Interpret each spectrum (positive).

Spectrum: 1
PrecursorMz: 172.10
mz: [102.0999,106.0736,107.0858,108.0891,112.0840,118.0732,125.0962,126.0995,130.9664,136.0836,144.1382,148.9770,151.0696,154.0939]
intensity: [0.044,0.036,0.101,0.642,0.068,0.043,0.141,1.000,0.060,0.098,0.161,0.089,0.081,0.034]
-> No confident match or formula. RT 2.5 min.

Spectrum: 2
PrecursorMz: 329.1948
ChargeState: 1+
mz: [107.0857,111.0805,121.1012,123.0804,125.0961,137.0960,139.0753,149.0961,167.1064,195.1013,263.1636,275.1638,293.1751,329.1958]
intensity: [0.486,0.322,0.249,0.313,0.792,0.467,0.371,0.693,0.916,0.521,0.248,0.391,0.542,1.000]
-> Fragments with one fitting formula: 149.0961 C10H13O+, 137.0960 C9H13O+, 125.0961 C8H13O+, 123.0804 C8H11O+, 111.0805 C7H11O+, 107.0857 C8H11+. RT 2.9 min.

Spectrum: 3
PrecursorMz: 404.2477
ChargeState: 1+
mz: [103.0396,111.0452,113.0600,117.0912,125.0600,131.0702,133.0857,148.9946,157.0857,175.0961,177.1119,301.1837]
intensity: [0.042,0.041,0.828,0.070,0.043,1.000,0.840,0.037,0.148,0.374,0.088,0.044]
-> Fragments with one fitting formula: 157.0857 C8H13O3+, 131.0702 C6H11O3+, 117.0912 C6H13O2+, 113.0600 C6H9O2+. RT 1.9 min.

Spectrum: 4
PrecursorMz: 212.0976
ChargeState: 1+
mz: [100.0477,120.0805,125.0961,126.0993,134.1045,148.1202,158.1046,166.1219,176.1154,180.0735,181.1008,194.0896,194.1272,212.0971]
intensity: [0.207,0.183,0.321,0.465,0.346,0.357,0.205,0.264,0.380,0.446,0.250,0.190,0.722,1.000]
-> Unknown. RT 2.5 min.

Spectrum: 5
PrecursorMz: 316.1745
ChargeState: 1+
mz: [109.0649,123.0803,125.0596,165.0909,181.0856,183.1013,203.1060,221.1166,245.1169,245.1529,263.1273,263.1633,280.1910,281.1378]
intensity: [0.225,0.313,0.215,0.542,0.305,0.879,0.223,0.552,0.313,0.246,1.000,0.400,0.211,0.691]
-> Fragments with one fitting formula: 125.0596 C7H9O2+, 123.0803 C8H11O+, 109.0649 C7H9O+. RT 2.4 min.

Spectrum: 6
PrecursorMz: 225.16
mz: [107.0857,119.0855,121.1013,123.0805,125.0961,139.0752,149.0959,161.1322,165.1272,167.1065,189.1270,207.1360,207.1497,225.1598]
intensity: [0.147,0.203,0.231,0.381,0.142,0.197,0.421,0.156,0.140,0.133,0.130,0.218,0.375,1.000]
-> Fragments with one fitting formula: 165.1272 C11H17O+, 161.1322 C12H17+, 149.0959 C10H13O+, 125.0961 C8H13O+, 123.0805 C8H11O+, 119.0855 C9H11+, 107.0857 C8H11+. RT 1.9 min.

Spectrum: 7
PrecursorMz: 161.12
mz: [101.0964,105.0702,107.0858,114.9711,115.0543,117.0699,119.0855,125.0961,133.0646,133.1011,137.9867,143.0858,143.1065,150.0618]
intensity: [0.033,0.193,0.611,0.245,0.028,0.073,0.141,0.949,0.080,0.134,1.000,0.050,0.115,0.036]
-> Fragments with one fitting formula: 119.0855 C9H11+, 117.0699 C9H9+, 107.0858 C8H11+, 105.0702 C8H9+. RT 2.2 min.

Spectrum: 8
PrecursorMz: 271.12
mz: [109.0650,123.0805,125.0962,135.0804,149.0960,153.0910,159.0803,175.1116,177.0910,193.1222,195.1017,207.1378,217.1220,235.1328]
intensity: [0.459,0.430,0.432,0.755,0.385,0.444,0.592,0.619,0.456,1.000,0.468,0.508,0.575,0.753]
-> Fragments with one fitting formula: 149.0960 C10H13O+, 135.0804 C9H11O+, 125.0962 C8H13O+, 123.0805 C8H11O+, 109.0650 C7H9O+. RT 2.2 min.

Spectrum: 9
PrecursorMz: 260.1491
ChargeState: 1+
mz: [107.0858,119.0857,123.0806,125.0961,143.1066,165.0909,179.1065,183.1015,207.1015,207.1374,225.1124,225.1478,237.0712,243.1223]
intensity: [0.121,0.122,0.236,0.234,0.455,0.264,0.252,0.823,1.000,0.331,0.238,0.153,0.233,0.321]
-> Fragments with one fitting formula: 143.1066 C8H15O2+, 125.0961 C8H13O+, 123.0806 C8H11O+, 107.0858 C8H11+. RT 2.2 min.

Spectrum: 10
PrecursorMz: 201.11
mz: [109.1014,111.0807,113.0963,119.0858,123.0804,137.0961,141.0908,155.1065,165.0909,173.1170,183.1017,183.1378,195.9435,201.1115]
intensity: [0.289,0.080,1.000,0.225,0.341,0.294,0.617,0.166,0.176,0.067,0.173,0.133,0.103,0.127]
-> Fragments with one fitting formula: 173.1170 C9H17O3+, 141.0908 C8H13O2+. RT 1.9 min.

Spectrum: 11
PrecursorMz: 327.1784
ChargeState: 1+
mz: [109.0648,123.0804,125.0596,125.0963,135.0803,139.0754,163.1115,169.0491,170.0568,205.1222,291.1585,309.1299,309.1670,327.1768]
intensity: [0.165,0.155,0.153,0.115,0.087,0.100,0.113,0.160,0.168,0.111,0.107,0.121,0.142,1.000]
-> Fragments with one fitting formula: 163.1115 C11H15O+, 135.0803 C9H11O+, 125.0963 C8H13O+, 125.0596 C7H9O2+, 123.0804 C8H11O+, 109.0648 C7H9O+. RT 2.1 min.

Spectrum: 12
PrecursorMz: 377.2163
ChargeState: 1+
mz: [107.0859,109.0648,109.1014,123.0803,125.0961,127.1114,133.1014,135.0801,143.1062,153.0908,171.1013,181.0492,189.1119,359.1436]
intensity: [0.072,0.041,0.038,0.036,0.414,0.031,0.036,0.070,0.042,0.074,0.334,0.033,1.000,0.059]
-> Possibly a dimer of the ion at 189.1119. Fragments with one fitting formula: 135.0801 C9H11O+, 125.0961 C8H13O+, 107.0859 C8H11+. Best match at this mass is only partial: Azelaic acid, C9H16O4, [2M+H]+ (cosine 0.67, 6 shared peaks). RT 2.7 min.

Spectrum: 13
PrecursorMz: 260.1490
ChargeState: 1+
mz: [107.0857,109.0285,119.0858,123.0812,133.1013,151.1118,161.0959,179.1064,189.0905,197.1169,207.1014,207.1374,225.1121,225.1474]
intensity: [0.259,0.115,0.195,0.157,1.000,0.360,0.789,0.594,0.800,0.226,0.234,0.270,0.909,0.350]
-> Fragments with one fitting formula: 151.1118 C10H15O+, 107.0857 C8H11+. RT 3.2 min.

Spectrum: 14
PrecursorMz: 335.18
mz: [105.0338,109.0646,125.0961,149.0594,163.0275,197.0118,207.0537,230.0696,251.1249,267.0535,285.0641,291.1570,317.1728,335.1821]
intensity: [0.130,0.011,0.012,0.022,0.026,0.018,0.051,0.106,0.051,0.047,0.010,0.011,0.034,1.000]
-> Fragments with one fitting formula: 125.0961 C8H13O+, 109.0646 C7H9O+. RT 2.9 min.

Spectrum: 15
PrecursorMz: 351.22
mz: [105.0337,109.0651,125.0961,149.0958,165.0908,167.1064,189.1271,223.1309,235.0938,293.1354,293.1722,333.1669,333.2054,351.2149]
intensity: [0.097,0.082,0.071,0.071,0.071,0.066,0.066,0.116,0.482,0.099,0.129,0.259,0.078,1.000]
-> Fragments with one fitting formula: 125.0961 C8H13O+, 109.0651 C7H9O+. RT 2.8 min.

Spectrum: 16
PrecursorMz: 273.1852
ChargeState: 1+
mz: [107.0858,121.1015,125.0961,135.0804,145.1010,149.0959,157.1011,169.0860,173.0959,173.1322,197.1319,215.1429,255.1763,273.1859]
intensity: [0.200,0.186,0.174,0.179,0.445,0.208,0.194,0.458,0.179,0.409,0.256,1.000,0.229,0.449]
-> Fragments with one fitting formula: 173.1322 C13H17+, 157.1011 C12H13+, 149.0959 C10H13O+, 145.1010 C11H13+, 135.0804 C9H11O+, 125.0961 C8H13O+, 107.0858 C8H11+. RT 3.1 min.

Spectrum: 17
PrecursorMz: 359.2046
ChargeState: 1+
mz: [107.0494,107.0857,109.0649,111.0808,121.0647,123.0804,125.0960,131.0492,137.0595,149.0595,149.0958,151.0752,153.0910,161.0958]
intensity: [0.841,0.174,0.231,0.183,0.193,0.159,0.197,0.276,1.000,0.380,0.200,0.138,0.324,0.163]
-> Fragments with one fitting formula: 149.0958 C10H13O+, 125.0960 C8H13O+, 123.0804 C8H11O+, 121.0647 C8H9O+, 111.0808 C7H11O+, 109.0649 C7H9O+, 107.0857 C8H11+, 107.0494 C7H7O+. RT 2.9 min.

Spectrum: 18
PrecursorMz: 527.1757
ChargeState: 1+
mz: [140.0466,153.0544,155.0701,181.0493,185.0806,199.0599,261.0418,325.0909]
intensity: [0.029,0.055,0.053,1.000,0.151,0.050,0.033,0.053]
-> Fragments with one fitting formula: 155.0701 C8H11O3+, 153.0544 C8H9O3+. RT 2.6 min.

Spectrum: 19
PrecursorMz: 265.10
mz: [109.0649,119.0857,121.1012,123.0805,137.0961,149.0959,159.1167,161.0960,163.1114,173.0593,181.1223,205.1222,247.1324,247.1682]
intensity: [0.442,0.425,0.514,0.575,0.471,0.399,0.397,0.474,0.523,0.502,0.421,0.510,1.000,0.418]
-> Fragments with one fitting formula: 159.1167 C12H15+, 149.0959 C10H13O+, 137.0961 C9H13O+, 123.0805 C8H11O+, 119.0857 C9H11+, 109.0649 C7H9O+. RT 3.2 min.

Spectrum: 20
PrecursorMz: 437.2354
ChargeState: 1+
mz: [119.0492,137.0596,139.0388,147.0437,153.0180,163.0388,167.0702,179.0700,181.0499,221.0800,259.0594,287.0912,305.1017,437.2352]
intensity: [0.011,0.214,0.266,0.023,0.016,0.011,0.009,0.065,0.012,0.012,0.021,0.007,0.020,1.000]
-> Fragments with one fitting formula: 139.0388 C7H7O3+. RT 2.1 min.

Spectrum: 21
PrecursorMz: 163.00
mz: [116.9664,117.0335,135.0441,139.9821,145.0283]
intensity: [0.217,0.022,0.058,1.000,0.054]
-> Likely inorganic or metal-containing ion. A better scan would help confirm this. Confidence 0.78. RT 2.2 min.

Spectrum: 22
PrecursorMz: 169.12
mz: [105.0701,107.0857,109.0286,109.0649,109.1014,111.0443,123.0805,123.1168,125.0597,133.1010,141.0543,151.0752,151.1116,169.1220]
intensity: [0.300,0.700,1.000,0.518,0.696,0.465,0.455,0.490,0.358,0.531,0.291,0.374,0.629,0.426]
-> Fragments with one fitting formula: 123.0805 C8H11O+, 109.0649 C7H9O+. RT 2.4 min.

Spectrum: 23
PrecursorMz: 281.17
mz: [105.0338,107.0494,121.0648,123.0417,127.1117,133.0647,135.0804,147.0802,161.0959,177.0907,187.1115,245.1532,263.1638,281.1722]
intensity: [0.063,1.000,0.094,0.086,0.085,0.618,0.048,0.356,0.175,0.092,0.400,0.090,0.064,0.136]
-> Fragments with one fitting formula: 127.1117 C8H15O+, 121.0648 C8H9O+, 107.0494 C7H7O+. RT 2.8 min.

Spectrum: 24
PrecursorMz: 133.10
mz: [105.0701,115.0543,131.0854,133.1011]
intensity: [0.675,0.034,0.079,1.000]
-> Fragments with one fitting formula: 131.0854 C10H11+, 105.0701 C8H9+. RT 2.1 min.

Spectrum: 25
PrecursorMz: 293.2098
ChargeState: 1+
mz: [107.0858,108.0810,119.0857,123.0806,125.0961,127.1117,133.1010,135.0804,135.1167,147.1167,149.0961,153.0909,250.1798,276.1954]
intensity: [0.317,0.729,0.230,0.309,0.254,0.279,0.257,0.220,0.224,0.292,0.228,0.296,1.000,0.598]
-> Fragments with one fitting formula: 149.0961 C10H13O+, 147.1167 C11H15+, 135.1167 C10H15+, 135.0804 C9H11O+, 127.1117 C8H15O+, 125.0961 C8H13O+, 123.0806 C8H11O+, 119.0857 C9H11+, 107.0858 C8H11+. RT 3.0 min.

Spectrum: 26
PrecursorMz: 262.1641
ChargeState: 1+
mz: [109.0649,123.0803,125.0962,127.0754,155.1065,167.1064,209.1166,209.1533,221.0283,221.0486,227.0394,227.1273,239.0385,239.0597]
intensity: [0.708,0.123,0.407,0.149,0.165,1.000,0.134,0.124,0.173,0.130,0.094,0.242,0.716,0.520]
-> Fragments with one fitting formula: 155.1065 C9H15O2+, 127.0754 C7H11O2+, 125.0962 C8H13O+. RT 2.0 min.

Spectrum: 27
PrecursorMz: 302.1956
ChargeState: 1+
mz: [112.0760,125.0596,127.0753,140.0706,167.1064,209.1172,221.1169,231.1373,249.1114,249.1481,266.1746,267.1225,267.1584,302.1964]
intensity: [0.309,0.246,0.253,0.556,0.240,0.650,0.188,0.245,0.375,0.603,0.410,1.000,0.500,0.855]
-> Fragments with one fitting formula: 140.0706 C7H10NO2+, 127.0753 C7H11O2+, 125.0596 C7H9O2+, 112.0760 C6H10NO+. RT 2.1 min.

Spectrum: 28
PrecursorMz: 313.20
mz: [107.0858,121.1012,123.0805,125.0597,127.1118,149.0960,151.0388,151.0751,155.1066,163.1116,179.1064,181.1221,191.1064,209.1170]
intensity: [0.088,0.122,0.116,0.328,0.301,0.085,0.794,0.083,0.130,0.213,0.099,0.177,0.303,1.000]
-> Fragments with one fitting formula: 163.1116 C11H15O+, 155.1066 C9H15O2+, 149.0960 C10H13O+, 127.1118 C8H15O+, 125.0597 C7H9O2+, 123.0805 C8H11O+, 107.0858 C8H11+. RT 2.5 min.

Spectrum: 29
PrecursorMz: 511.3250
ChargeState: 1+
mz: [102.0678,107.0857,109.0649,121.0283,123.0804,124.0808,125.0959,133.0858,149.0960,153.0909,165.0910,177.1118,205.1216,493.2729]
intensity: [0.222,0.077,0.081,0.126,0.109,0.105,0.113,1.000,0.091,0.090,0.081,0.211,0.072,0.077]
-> Fragments with one fitting formula: 149.0960 C10H13O+, 125.0959 C8H13O+, 123.0804 C8H11O+, 109.0649 C7H9O+, 107.0857 C8H11+. RT 3.2 min.

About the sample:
The study covers: Homo sapiens, Felis catus
MS platform: qExactive
Study design: Swab samples from skin, mouth, stool, fermented foods and household surfaces were collected from people who ferment foods at home, to study the chemical ecology of home food fermentation. Samples were analysed by untargeted LC-MS/MS within 48 hours of collection.
Method: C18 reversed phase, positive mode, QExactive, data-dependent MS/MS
Extract: 70% methanol swab extract
Title: Fermentation Festival Samples GNPS
Repository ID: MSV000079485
